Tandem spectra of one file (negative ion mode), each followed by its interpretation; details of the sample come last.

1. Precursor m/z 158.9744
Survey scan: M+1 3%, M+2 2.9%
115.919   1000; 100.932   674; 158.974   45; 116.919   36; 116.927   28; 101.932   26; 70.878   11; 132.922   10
Reads as inorganic or metal-containing ion. (p = 0.80). It comes off at 10.7 min. Collision energy 21.5.

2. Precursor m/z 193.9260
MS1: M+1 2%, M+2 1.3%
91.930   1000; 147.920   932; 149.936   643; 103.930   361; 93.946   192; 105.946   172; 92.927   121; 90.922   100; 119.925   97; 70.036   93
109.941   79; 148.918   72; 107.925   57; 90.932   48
Reads as inorganic or metal-containing ion. (p = 0.80). It comes off at 10.8 min. Collision energy 21.5.

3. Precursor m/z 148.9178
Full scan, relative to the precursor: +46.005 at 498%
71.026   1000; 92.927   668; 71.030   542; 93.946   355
Reads as inorganic or metal-containing ion. (p = 0.80). It comes off at 10.7 min. Collision energy 21.5.

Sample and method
Organism or sample type: Solanum lycopersicum
Instrument: Thermo Q Exactive Plus Orbitrap
Study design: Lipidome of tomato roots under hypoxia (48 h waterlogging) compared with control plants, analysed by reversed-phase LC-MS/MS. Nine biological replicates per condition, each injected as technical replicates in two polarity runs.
Strain: Moneymaker
Method: C30 reversed phase, negative mode
Extract: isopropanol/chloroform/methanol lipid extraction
Material: roots
Treatment: control (no waterlogging)
Title: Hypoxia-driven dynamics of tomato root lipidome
